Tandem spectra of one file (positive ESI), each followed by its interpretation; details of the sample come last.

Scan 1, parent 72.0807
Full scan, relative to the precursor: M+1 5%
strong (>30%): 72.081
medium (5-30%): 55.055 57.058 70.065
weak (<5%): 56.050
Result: Ion formula C4H10N+; adduct and structure open. May be an in-source fragment. Confidence 1.00. It comes off at 14.1 min.
Fragment ions: 55.055 C4H7+; 56.050 C3H6N+; 72.081 C4H10N+ (precursor)

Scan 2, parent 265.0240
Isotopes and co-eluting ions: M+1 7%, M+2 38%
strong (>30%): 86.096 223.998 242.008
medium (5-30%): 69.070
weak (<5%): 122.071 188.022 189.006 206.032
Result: Unknown. It comes off at 14.9 min.

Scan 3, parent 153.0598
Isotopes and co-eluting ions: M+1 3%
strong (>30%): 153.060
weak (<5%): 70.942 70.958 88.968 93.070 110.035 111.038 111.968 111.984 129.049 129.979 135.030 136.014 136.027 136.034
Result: Ion formula C5H6N5O+; adduct and structure open. The selected precursor is its M+1 isotope peak. It comes off at 15.0 min.

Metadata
Organism: Mus musculus
Mass spectrometer: Thermo Exactive Plus Orbitrap
Treatment: cystine starvation plus LPS
Method: HILIC, positive mode
Time: 9 h
Genotype: wild type
Material: bone marrow-derived macrophages
Sample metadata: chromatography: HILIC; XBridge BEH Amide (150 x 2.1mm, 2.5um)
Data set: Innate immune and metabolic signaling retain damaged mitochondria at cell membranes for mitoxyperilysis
